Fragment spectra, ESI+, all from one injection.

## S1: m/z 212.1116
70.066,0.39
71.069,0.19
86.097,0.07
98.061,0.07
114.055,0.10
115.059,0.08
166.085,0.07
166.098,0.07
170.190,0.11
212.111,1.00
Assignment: By mass alone: 98.061 C5H8NO+, 86.097 C5H12N+, 70.066 C4H8N+. Possible markers: 86.097 (leucine or isoleucine immonium), 70.066 (proline immonium). Observed at 5.3 min.

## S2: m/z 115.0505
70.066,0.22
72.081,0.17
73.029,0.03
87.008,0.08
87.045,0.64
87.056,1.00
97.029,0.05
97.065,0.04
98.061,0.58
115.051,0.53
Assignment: C4H7N2O2+; most likely C4H6N2O2 as [M+H]+. No structure assigned. Observed at 5.4 min.

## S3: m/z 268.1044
70.066,0.03
84.081,0.04 (C5H10N+ (loss of C5H4N4O4))
86.097,0.03
114.067,0.06 (C4H8N3O+ (loss of C6H6N2O3))
136.062,1.00 (C5H6N5+ (loss of C5H8O4))
140.082,0.14 (C6H10N3O+ (loss of C4H4N2O3))
165.102,0.02
268.104,0.10 (precursor)
Assignment: Tentatively Adenosine, Nc1ncnc2c1ncn2C1OC(CO)C(O)C1O or a related isomer (C10H13N5O4, [M+H]+). Observed at 5.4 min.
Possible structures for C10H13N5O4 [M+H]+ (probability): Adenosine, Nc1ncnc2c1ncn2C1OC(CO)C(O)C1O 35%; none of these 65%

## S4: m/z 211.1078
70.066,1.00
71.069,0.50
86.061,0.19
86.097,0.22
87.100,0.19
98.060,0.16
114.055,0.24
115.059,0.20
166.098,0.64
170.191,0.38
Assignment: C10H15N2O3+; most likely C10H14N2O3 as [M+H]+. No structure assigned. Observed at 5.5 min.

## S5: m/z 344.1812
70.066,1.00 (C4H8N+)
72.081,0.04 (C4H10N+)
84.045,0.04
84.081,0.04
118.086,0.04 (C5H12NO2+)
183.113,0.08 (C9H15N2O2+ (loss of C6H11NO4))
199.108,0.25 (C9H15N2O3+ (loss of C6H11NO3))
227.103,0.25 (C10H15N2O4+ (loss of C5H11NO2))
229.118,0.10 (C10H17N2O4+ (loss of C5H9NO2))
344.182,0.13 (precursor)
Assignment: [M+H]+ of C15H25N3O6; probably Pro-Glu-Val, CC(C)C(NC(=O)C(CCC(=O)O)NC(=O)C1CCCN1)C(=O)O or a near isomer. Observed at 5.5 min.
Possible structures for C15H25N3O6 [M+H]+ (probability): Pro-Glu-Val, CC(C)C(NC(=O)C(CCC(=O)O)NC(=O)C1CCCN1)C(=O)O 77%; none of these 23%

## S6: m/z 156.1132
82.037,0.04
84.045,0.10 (C4H6NO+ (loss of C3H8N2))
86.061,0.04
86.097,1.00 (C5H12N+ (loss of C2H2N2O))
110.024,0.12
110.060,0.12 (C6H8NO+ (loss of CH6N2))
110.072,0.09 (C5H8N3+ (loss of C2H6O))
128.118,0.16 (C6H14N3+ (loss of CO))
138.055,0.09
156.113,0.45 (precursor)
Assignment: C7H14N3O+; most likely C7H13N3O as [M+H]+. No structure assigned. Observed at 5.6 min.
Possible structures for C7H13N3O [M+H]+ (probability): 2-amino-4-(2-methylpropyl)-1,4-dihydroimidazol-5-one, CC(C)CC1N=C(N)NC1=O 22%; 2-amino-4-butyl-1,4-dihydroimidazol-5-one, CCCCC1N=C(N)NC1=O 8%; 4-imino-5-(2-methylpropyl)imidazolidin-2-one, CC(C)CC1NC(=O)NC1=N 4%; none of these 66%

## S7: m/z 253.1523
90.056,0.26 (C3H8NO2+ (loss of C8H14NNaO))
95.013,1.00 (C5H3O2+ (loss of C6H19N2NaO))
112.040,0.14 (C5H6NO2+ (loss of C6H16NNaO))
125.060,0.28 (C7H9O2+ (loss of C4H13N2NaO))
149.060,0.73
153.055,0.81
158.056,0.83
195.065,0.60
195.113,0.17
208.072,0.15
Assignment: C11H22N2NaO3+; most likely C11H22N2O3 as [M+Na]+. No structure assigned. This ion alone may not settle the call. Observed at 5.6 min.

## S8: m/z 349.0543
97.029,0.09 (C5H5O2+)
136.062,0.16
137.046,1.00 (C5H5N4O+)
137.066,0.12
Assignment: [M+H]+ of C10H13N4O8P; best candidate, uncertain: Inosine-5'-monophosphate, O=c1nc[nH]c2c1ncn2C1OC(COP(=O)(O)O)C(O)C1O. Observed at 5.7 min.
Possible structures for C10H13N4O8P [M+H]+ (probability): Inosine-5'-monophosphate, O=c1nc[nH]c2c1ncn2C1OC(COP(=O)(O)O)C(O)C1O 67%; none of these 33%

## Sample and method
Mass spectrometer: Q Exactive
Medium: SY
Run type: medium control
Extract: PBS
Dataset: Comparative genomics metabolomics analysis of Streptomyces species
Tags: Clavulanic acid, Streptomyces, Microbial metabolomics
